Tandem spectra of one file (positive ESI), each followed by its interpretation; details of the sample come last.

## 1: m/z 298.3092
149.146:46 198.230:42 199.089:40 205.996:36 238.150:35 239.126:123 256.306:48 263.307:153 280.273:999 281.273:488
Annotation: Tentative composition C19H40NO+. RT = 2034 s

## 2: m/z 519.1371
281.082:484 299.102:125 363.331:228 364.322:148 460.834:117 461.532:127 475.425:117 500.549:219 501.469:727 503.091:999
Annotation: Reads as siloxane background ion. This scan alone may not settle the call. (p = 0.93). RT = 2028 s

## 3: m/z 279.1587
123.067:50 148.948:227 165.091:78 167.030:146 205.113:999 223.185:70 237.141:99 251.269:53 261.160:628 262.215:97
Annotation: Ion formula C16H23O4+; adduct and structure open. This scan alone may not settle the call. Much of the strong signal is not assigned to this ion. RT = 2075 s

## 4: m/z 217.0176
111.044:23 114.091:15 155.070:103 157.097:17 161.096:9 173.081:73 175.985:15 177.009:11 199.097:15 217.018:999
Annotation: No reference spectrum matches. No formula scored well. Small ions: 111.044 C6H7O2+. RT = 2057 s

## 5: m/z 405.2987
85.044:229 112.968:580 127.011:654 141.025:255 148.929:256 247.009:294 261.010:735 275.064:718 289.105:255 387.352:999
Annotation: Tentative composition C25H41O4+. This scan alone may not settle the call. Much of the strong signal is not assigned to this ion. RT = 2069 s

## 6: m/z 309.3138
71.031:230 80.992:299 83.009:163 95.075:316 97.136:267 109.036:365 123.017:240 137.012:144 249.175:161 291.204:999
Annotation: Ion formula C21H41O+; adduct and structure open. This scan alone may not settle the call. Much of the strong signal is not assigned to this ion. RT = 2090 s

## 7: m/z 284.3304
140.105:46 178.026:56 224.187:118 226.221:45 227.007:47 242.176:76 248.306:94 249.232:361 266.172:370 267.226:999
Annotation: Tentative composition C19H42N+. RT = 2101 s

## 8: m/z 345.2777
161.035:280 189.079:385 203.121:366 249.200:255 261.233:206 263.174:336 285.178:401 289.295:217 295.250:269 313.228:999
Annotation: Ion formula C23H37O2+; adduct and structure open. This scan alone may not settle the call. Much of the strong signal is not assigned to this ion. RT = 2043 s

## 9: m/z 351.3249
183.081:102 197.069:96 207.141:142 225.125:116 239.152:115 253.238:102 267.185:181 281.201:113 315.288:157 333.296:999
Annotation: Ion formula C23H43O2+; adduct and structure open. This scan alone may not settle the call. Much of the strong signal is not assigned to this ion. RT = 2066 s

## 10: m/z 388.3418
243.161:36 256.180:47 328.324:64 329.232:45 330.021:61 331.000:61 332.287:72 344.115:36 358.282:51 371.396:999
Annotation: Tentative composition C22H46NO4+. This scan alone may not settle the call. Much of the strong signal is not assigned to this ion. RT = 2014 s

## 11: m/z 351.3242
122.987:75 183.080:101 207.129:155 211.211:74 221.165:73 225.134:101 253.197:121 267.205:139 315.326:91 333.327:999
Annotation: Ion formula C23H43O2+; adduct and structure open. This scan alone may not settle the call. Much of the strong signal is not assigned to this ion. RT = 2009 s

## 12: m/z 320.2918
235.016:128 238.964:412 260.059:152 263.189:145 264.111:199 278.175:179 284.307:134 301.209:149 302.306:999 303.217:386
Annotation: Tentative composition C19H39NNaO+. This ion alone may not settle the call. Much of the strong signal is not assigned to this ion. RT = 2087 s

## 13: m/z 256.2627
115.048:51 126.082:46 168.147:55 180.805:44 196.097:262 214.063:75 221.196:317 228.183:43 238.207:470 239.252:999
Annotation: Tentative composition C16H34NO+. Much of the strong signal is not assigned to this ion. RT = 2051 s

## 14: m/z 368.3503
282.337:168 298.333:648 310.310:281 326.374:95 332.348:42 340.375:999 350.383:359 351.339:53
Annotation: Ion formula C23H46NO2+; adduct and structure open. This scan alone may not settle the call. Much of the strong signal is not assigned to this ion. RT = 2015 s

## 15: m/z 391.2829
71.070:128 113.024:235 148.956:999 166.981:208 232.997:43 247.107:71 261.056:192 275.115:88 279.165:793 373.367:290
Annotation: Tentative composition C24H39O4+. Much of the strong signal is not assigned to this ion. RT = 2102 s

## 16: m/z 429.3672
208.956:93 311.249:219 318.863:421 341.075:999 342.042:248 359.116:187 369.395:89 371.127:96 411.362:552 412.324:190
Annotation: Reads as siloxane background ion. This scan alone may not settle the call. (p = 0.93). RT = 2006 s

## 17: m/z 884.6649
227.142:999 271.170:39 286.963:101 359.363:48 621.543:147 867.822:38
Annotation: Ion C46H94NO14+, likely [M+NH4]+ of C46H90O14; structure open. This scan alone may not settle the call. (p = 0.86). RT = 2060 s.
Structure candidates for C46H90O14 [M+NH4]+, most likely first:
- CCCCCCCCCCCC(=O)OCCOCCOCCOCCOCCOCCOCCOCCOCCOCCOCCOC(=O)CCCCCCCCCCC 0.30
- CCCCCCCCCCCCCC(=O)OCCOCCOCCOCCOCCOCCOCCOCCOCCOCCOCCOC(=O)CCCCCCCCC (in silico) 0.06
- not listed 0.64

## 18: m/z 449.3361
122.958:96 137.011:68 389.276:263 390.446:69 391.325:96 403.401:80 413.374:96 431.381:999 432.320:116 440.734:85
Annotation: Tentative composition C26H45N2O4+. This scan alone may not settle the call. Much of the strong signal is not assigned to this ion. RT = 2073 s

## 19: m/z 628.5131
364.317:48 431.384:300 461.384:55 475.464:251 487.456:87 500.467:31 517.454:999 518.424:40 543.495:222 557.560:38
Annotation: Reads as inorganic or metal-containing ion. This scan alone may not settle the call. (p = 0.78). RT = 2111 s

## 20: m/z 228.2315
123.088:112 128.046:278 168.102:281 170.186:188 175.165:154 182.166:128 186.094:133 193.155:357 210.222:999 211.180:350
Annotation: Tentative composition C14H30NO+. Much of the strong signal is not assigned to this ion. RT = 2045 s

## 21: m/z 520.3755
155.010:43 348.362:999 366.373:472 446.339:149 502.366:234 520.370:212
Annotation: Peaks explained: 502.366 C27H53NO5P+, 446.339 C24H49NO4P+, 366.373 C24H48NO+, 348.362 C24H46N+, 155.010 C3H8O5P+. Probably LPC O-19:2, C27H54NO6P, as [M+H]+. (p = 0.81). RT = 1991 s

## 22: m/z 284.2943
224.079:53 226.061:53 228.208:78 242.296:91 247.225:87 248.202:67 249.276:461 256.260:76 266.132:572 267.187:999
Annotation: Tentative composition C18H38NO+. Much of the strong signal is not assigned to this ion. RT = 2046 s

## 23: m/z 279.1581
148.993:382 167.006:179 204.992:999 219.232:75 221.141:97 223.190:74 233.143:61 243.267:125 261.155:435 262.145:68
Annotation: Tentative composition C16H23O4+. This scan alone may not settle the call. Much of the strong signal is not assigned to this ion. RT = 2010 s

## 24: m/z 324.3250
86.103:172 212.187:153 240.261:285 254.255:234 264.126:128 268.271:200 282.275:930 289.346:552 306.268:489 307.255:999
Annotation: Ion formula C21H42NO+; adduct and structure open. This scan alone may not settle the call. Much of the strong signal is not assigned to this ion. RT = 2053 s

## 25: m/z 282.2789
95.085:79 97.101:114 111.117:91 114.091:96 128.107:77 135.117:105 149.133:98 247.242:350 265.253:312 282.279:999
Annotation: Fragments: 265.253 C18H33O+, 247.242 C18H31+, 149.133 C11H17+, 135.117 C10H15+, 114.091 C6H12NO+, 97.101 C7H13+. Tentatively the lipid FA 18:1 amide (C18H35NO, [M+H]+). (p = 0.61). RT = 2093 s

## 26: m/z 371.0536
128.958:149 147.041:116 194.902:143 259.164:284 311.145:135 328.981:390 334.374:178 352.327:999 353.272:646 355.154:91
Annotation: Reads as metal adduct ion. This scan alone may not settle the call. (p = 0.73). RT = 2070 s

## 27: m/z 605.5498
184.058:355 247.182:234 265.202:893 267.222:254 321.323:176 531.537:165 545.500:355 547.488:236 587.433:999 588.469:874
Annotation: Ion formula C39H73O4+; adduct and structure open. This scan alone may not settle the call. RT = 2082 s

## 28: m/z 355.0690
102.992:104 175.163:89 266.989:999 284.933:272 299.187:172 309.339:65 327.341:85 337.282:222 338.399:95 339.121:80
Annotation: Reads as siloxane background ion. This scan alone may not settle the call. (p = 0.93). RT = 2048 s

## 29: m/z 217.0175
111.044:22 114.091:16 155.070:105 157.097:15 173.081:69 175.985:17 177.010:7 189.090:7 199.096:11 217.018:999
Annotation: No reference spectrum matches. No formula scored well. RT = 1993 s

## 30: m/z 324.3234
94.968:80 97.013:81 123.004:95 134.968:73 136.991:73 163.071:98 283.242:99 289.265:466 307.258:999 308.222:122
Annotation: Tentative composition C21H42NO+. This scan alone may not settle the call. Much of the strong signal is not assigned to this ion. RT = 2018 s

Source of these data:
Species: Homo sapiens
Acquired on: LTQ Orbitrap Velos
Preparation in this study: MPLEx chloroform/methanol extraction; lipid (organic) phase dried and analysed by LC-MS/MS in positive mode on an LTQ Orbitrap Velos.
Treatment: icMERS-CoV infection
Material: Calu-3 2B4 cells
Time: 0 hours
Method: lipidomics, positive mode
Project: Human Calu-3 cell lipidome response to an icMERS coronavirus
